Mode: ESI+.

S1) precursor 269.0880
strong (>30%): 137.0459 [C5H5N4O+]
Result: Tentatively Inosine, O=c1nc[nH]c2c1ncn2C1OC(CO)C(O)C1O (C10H12N4O5, [M+H]+). Confidence 0.60. Retention 2.7 min. CE 32.
Chance of each structure for C10H12N4O5 [M+H]+: Inosine, O=c1nc[nH]c2c1ncn2C1OC(CO)C(O)C1O 0.60; Allopurinol riboside, OCC1OC(n2ncc3c(O)ncnc32)C(O)C1O 0.08; none of these 0.32

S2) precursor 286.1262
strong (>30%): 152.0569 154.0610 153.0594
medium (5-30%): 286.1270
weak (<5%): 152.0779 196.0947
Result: Ion formula C11H21NNaO6+; adduct and structure open. This ion alone may not settle the call. The spectrum may be mixed. Retention 2.8 min. CE 32.

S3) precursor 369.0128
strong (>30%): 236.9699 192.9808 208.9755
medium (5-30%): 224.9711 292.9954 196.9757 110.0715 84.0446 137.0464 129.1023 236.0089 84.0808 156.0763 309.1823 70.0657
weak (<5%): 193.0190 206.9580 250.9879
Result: Likely inorganic or metal-containing ion. Confidence 0.80. Retention 2.8 min. CE 32.

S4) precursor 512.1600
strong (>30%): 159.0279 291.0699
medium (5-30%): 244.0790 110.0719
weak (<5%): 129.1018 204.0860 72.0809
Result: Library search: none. No formula scored well. Retention 2.8 min. CE 32.

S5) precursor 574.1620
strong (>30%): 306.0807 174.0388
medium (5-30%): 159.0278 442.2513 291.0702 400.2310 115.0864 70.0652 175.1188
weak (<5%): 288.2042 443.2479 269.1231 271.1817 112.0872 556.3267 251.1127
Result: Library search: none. No formula scored well. Fragments with one fitting formula: 115.0864 C5H11N2O+, 70.0652 C4H8N+. Retention 2.8 min. CE 32.

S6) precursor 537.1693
strong (>30%): 137.0460 [C5H5N4O+]
weak (<5%): 269.0893
Result: Tentatively Inosine, O=c1nc[nH]c2c1ncn2C1OC(CO)C(O)C1O (C10H12N4O5, [2M+H]+). This ion alone may not settle the call. Confidence 0.56. Retention 2.8 min. CE 32.

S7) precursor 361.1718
strong (>30%): 201.1235 [C9H17N2O3+] 133.0609 [C4H9N2O3+]
medium (5-30%): 86.0965 [C5H12N+] 229.1184 [C10H17N2O4+] 87.0553 [C3H7N2O+] 183.1128 [C9H15N2O2+] 141.1023 [C7H13N2O+] 156.1020 [C8H14NO2+] 88.0393 [C3H6NO2+]
weak (<5%): 184.0973 138.0914 116.0348 201.1565
Result: C14H25N4O7+; most likely C14H24N4O7 as [M+H]+. No structure assigned. Likely class: Polypeptides. Confidence 1.00. Retention 2.7 min. CE 32.
Chance of each structure for C14H24N4O7 [M+H]+: Asp-Leu-Asn, CC(C)CC(NC(=O)C(N)CC(=O)O)C(=O)NC(CC(N)=O)C(=O)O 0.15; none of these 0.85

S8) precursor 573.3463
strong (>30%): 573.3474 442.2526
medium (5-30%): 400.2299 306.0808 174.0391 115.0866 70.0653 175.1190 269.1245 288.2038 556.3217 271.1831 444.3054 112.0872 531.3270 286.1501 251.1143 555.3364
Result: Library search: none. Tentative formulas, best first: C31H49N4O4S+, score 0.57. The first would be C31H48N4O4S as [M+H]+. Under C31H49N4O4S+: fragment formulas: 556.3217 C31H46N3O4S+, 555.3364 C31H47N4O3S+, 531.3270 C30H47N2O4S+, 444.3054 C26H42N3OS+, 442.2526 C25H36N3O2S+, 400.2299 C24H34NO2S+, 306.0808 C15H16NO4S+, 271.1831 C14H27N2OS+, 269.1245 C11H17N4O4+, 251.1143 C11H15N4O3+, 175.1190 C6H15N4O2+, 115.0866 C5H11N2O+, 112.0872 C5H10N3+, 70.0653 C4H8N+. Neutral losses: NH3 to 556.3217, H2O to 555.3364, C5H7NO3 to 444.3054. Retention 2.8 min. CE 32.

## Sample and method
Species: Homo sapiens
MS platform: Thermo Q Exactive HF-X Orbitrap
Preparation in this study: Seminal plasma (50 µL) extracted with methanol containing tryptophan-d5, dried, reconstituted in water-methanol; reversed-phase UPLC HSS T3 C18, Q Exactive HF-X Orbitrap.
Birth outcome: Not-live birth
Material: seminal plasma
Clinical group: low semen quality
This injection: seminal quality: LSQ; chromatography: Reversed phase; Acquity UPLC HSS T3 C18 (100 x 2.1mm, 1.8um)
Data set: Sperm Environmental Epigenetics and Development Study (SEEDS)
